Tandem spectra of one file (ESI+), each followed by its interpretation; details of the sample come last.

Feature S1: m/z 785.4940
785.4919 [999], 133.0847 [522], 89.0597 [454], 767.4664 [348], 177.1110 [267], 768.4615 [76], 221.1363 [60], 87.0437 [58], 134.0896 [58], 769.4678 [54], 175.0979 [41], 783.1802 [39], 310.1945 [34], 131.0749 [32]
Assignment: [M+NH4]+ of C34H70O18, probably HO-PEG17-OH, OCCOCCOCCOCCOCCOCCOCCOCCOCCOCCOCCOCCOCCOCCOCCOCCOCCO. What was isolated is the M+1 isotope of that ion. Retention time: 3.3 min.

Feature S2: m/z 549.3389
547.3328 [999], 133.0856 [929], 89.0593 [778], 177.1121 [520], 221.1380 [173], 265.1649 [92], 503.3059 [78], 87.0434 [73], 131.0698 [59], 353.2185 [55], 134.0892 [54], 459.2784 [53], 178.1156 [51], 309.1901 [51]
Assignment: Fragments with one fitting formula: 89.0593 C4H9O2+, 87.0434 C4H7O2+. Commonly read as 89.0593 (polyethylene glycol unit), though other structures fit. Retention time: 3.0 min.

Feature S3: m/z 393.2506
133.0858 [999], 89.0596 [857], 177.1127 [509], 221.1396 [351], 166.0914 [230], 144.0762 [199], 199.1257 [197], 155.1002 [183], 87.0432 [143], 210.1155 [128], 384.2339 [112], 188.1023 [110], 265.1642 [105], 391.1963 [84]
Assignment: Fragments with one fitting formula: 144.0762 C5H10N3O2+, 89.0596 C4H9O2+, 87.0432 C4H7O2+. Commonly read as 89.0596 (polyethylene glycol unit), though other structures fit. Retention time: 3.3 min.

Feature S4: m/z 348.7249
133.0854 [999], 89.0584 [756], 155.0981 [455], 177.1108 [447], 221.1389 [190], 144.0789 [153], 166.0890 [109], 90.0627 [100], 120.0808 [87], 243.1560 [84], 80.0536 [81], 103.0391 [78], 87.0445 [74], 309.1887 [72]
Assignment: Fragments with one fitting formula: 120.0808 C8H10N+, 103.0391 C4H7O3+, 87.0445 C4H7O2+. Retention time: 3.3 min.

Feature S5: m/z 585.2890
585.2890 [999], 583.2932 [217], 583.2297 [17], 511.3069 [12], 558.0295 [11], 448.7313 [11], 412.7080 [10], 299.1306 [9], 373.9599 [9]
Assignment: Tentative composition C24H50KO13+. A better scan would help confirm this. Retention time: 3.0 min.

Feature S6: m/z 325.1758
182.0801 [999] C9H12NO3+ (loss of C7H13NO2), 164.0707 [734] C9H10NO2+ (loss of C7H15NO3), 136.0762 [360] C8H10NO+ (loss of C8H15NO4), 325.1731 [188] precursor, 126.0897 [186], 83.0857 [174] C6H11+, 323.1557 [162], 183.0832 [150], 289.1538 [129] C16H21N2O3+ (loss of 2 H2O), 157.0219 [110], 153.0054 [86], 156.0697 [83], 308.1777 [83], 230.1748 [79]
Assignment: Tentative composition C16H25N2O5+. Retention time: 2.9 min.

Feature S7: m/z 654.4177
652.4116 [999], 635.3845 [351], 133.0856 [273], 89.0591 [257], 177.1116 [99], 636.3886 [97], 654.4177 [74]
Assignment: [M+NH4]+ of C28H58O15, probably HO-PEG14-OH, OCCOCCOCCOCCOCCOCCOCCOCCOCCOCCOCCOCCOCCOCCO. What was isolated is the M+2 isotope of that ion. Retention time: 3.2 min.

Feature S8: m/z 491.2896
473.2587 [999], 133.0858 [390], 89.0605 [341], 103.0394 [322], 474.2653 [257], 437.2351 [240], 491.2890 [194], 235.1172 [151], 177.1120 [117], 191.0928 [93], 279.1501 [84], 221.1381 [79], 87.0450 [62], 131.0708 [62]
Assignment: Tentative composition C28H44O5P+. This spectrum alone may not be enough to confirm it. Retention time: 2.9 min.

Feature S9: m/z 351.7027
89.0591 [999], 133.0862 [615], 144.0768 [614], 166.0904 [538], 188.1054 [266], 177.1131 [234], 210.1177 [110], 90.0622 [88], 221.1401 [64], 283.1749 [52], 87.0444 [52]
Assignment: Fragments with one fitting formula: 89.0591 C4H9O2+, 87.0444 C4H7O2+. Commonly read as 89.0591 (polyethylene glycol unit), though other structures fit. Retention time: 3.2 min.

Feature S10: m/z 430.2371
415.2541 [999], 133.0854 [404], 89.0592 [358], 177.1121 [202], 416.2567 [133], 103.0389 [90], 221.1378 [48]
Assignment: Fragments with one fitting formula: 103.0389 C4H7O3+, 89.0592 C4H9O2+. Commonly read as 89.0592 (polyethylene glycol unit), though other structures fit. Retention time: 2.8 min.

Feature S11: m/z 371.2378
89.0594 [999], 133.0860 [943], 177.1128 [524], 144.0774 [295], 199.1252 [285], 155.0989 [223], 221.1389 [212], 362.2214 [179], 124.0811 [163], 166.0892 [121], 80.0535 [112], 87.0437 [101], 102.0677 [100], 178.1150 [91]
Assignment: Fragments with one fitting formula: 89.0594 C4H9O2+, 87.0437 C4H7O2+. Commonly read as 89.0594 (polyethylene glycol unit), though other structures fit. Retention time: 3.3 min.

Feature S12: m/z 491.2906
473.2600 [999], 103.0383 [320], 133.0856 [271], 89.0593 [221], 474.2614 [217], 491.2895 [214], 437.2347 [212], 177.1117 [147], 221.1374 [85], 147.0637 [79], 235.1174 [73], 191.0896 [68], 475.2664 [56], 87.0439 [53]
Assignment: Tentative composition C28H44O5P+. This spectrum alone may not be enough to confirm it. Retention time: 2.9 min.

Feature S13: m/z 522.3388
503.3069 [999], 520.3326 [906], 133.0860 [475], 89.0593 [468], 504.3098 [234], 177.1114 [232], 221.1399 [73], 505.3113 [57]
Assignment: Fragments with one fitting formula: 89.0593 C4H9O2+. Commonly read as 89.0593 (polyethylene glycol unit), though other structures fit. Retention time: 2.9 min.

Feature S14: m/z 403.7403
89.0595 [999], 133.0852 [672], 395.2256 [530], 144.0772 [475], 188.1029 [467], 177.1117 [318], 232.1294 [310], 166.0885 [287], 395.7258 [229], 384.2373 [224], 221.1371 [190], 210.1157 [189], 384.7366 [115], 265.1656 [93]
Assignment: Fragments with one fitting formula: 89.0595 C4H9O2+. Commonly read as 89.0595 (polyethylene glycol unit), though other structures fit. Retention time: 3.3 min.

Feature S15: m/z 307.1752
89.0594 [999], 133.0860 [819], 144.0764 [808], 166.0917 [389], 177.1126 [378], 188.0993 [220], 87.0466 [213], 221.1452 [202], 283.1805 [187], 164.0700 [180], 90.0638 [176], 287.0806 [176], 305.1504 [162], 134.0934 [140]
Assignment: Fragments with one fitting formula: 89.0594 C4H9O2+. Commonly read as 89.0594 (polyethylene glycol unit), though other structures fit. Retention time: 3.1 min.

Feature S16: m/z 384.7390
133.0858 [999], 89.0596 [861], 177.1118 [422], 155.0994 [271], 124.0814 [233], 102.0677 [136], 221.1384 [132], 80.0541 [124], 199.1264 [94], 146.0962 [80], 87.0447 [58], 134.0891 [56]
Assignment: Fragments with one fitting formula: 146.0962 C10H12N+, 89.0596 C4H9O2+, 87.0447 C4H7O2+. Commonly read as 89.0596 (polyethylene glycol unit), though other structures fit. Retention time: 3.3 min.

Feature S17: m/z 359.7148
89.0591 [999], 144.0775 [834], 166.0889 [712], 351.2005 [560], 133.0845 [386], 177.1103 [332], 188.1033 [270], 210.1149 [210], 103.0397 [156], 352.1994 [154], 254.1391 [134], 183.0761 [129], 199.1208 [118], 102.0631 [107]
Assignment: Fragments with one fitting formula: 103.0397 C4H7O3+, 89.0591 C4H9O2+. Commonly read as 89.0591 (polyethylene glycol unit), though other structures fit. Retention time: 3.3 min.

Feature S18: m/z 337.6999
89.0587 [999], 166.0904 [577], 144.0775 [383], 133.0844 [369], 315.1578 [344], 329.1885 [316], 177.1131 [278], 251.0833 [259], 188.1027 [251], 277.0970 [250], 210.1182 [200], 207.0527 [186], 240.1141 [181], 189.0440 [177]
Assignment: Fragments with one fitting formula: 89.0587 C4H9O2+. Commonly read as 89.0587 (polyethylene glycol unit), though other structures fit. Retention time: 3.2 min.

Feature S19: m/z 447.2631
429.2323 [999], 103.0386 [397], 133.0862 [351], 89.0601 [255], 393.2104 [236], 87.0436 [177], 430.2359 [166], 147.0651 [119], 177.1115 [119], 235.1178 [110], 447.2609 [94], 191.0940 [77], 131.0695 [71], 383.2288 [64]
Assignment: Fragments with one fitting formula: 103.0386 C4H7O3+, 89.0601 C4H9O2+, 87.0436 C4H7O2+. Commonly read as 89.0601 (polyethylene glycol unit), though other structures fit. Retention time: 2.8 min.

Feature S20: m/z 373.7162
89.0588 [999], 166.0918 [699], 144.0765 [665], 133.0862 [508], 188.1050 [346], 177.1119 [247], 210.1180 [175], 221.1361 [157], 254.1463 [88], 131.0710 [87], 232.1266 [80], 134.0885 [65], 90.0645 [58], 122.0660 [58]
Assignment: Fragments with one fitting formula: 131.0710 C6H11O3+, 89.0588 C4H9O2+. Commonly read as 89.0588 (polyethylene glycol unit), though other structures fit. Retention time: 3.3 min.

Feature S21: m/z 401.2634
133.0860 [999], 89.0592 [816] C4H9O2+, 177.1100 [426], 395.2262 [424], 166.0891 [284], 384.2317 [265], 384.7404 [215], 221.1398 [210] C13H19NO2+•, 399.2066 [159], 155.0999 [141], 232.1287 [138], 210.1165 [135], 265.1681 [132] C15H23NO3+•, 199.1280 [113]
Assignment: Tentative composition C20H37N2O6+. A better scan would help confirm this. Retention time: 3.3 min.

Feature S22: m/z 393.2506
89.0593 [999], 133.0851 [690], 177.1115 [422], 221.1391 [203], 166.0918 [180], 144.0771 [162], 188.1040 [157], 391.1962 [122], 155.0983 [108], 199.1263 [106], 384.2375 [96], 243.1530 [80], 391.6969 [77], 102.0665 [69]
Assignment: Fragments with one fitting formula: 89.0593 C4H9O2+. Commonly read as 89.0593 (polyethylene glycol unit), though other structures fit. Retention time: 3.3 min.

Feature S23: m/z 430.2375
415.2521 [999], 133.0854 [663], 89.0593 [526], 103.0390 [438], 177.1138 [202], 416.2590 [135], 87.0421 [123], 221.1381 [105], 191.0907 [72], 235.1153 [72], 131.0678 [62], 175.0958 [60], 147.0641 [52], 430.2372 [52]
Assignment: Fragments with one fitting formula: 103.0390 C4H7O3+, 89.0593 C4H9O2+. Commonly read as 89.0593 (polyethylene glycol unit), though other structures fit. Retention time: 2.8 min.

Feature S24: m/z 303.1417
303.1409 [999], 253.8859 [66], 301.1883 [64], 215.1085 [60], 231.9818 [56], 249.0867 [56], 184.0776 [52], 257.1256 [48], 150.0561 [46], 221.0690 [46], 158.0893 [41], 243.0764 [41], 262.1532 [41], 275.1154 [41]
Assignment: The ion is C12H24NaO7+. Another ion of the same compound would help confirm this. Retention time: 2.8 min.

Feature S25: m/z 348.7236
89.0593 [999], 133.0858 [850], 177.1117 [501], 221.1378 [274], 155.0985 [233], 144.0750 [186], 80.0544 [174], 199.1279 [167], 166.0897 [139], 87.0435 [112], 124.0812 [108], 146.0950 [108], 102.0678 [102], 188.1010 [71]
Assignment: Fragments with one fitting formula: 89.0593 C4H9O2+, 87.0435 C4H7O2+. Commonly read as 89.0593 (polyethylene glycol unit), though other structures fit. Retention time: 3.2 min.

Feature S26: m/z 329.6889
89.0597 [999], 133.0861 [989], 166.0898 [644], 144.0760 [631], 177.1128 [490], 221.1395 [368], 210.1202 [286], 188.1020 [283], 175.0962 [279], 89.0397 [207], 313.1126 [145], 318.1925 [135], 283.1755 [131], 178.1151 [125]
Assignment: Fragments with one fitting formula: 89.0597 C4H9O2+. Commonly read as 89.0597 (polyethylene glycol unit), though other structures fit. Retention time: 3.2 min.

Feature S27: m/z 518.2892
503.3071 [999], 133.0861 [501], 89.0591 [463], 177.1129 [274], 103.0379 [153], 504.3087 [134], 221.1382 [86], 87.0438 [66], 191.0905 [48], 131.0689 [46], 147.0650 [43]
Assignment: Fragments with one fitting formula: 103.0379 C4H7O3+, 89.0591 C4H9O2+, 87.0438 C4H7O2+. Commonly read as 89.0591 (polyethylene glycol unit), though other structures fit. Retention time: 3.0 min.

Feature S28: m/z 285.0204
156.0108 [999] C6H6NO2S+ (loss of C4H4ClN3), 285.0201 [495] precursor, 108.0430 [212] C4H4N4+•, 157.0154 [135], 92.0468 [130], 191.9592 [45]
Assignment: [M+H]+ of C10H9ClN4O2S, probably Sulfachloropyridazine, Nc1ccc(S(=O)(=O)Nc2ccc(Cl)nn2)cc1. Class: Benzene and substituted derivatives. Retention time: 3.0 min.
Possible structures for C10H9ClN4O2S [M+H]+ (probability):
- Sulfachloropyridazine, Nc1ccc(S(=O)(=O)Nc2ccc(Cl)nn2)cc1, p=0.88
- Sulfaclozine, Nc1ccc(S(=O)(=O)Nc2cncc(Cl)n2)cc1, p=0.04
- other, p=0.08

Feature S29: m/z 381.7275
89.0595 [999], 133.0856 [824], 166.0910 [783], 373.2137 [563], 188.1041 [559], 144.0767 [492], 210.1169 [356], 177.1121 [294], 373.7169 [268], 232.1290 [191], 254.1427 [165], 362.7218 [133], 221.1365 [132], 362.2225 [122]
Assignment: Fragments with one fitting formula: 89.0595 C4H9O2+. Commonly read as 89.0595 (polyethylene glycol unit), though other structures fit. Retention time: 3.3 min.

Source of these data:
Species: Homo sapiens
Instrument: maXis impact HD
Extract: 90% ethanol-water
Material: stool (fecal swab)
Method: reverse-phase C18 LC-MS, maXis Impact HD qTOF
Project: American Gut Phase 1 - Metabolomics
Repository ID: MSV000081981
